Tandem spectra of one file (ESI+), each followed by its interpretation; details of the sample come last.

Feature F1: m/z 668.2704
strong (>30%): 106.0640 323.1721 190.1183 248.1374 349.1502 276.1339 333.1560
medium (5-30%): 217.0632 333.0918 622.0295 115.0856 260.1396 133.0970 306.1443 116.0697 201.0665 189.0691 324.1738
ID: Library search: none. No confident formula. Fragments with one fitting formula: 116.0697 C5H10NO2+, 115.0856 C5H11N2O+, 106.0640 C7H8N+. Observed at 2.7 min.

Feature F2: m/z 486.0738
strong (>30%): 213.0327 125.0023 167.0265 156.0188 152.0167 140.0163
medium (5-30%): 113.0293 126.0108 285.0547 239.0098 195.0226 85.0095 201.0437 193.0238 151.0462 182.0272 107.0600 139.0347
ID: Ion formula probably C17H20N5O8S2+. Class: Lactams. Observed at 2.8 min.
Possible structures for C17H19N5O8S2 [M+H]+ (probability): COCC1=C(C(=O)O)N2C(=O)C(NC(=O)C(=NOC)c3csc(NC(=O)OC)n3)C2SC1 (in silico) (0.04); C=C1CSC(C(NC(=O)C(=NOC(C)(C)C(=O)O)c2csc(N)n2)C(=O)O)N=C1C(=O)O (0.04); CON=C(C(=O)NC1C(=O)N2C(C(=O)OC)=C(COC(C)=O)C[S+]([O-])C12)c1csc(N)n1 (in silico) (0.03); something else (0.89)
Peak assignments: 193.0238 C8H5N2O4+; 167.0265 C7H7N2OS+; 140.0163 C6H6NOS+; 126.0108 C4H4N3S+; 107.0600 C6H7N2+; 85.0095 C4H5S+

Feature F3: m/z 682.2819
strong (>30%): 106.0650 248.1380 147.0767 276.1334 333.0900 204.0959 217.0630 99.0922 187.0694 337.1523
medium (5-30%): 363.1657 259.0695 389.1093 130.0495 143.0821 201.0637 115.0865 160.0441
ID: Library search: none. No confident formula. Fragments with one fitting formula: 130.0495 C5H8NO3+, 115.0865 C5H11N2O+, 106.0650 C7H8N+. Observed at 2.8 min.

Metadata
Source: Homo sapiens
Instrument: maXis
Material: plasma
Dataset: S aureus infection biomarkers
Keywords: GNPS, Metabolomics, plasma, human
Accession: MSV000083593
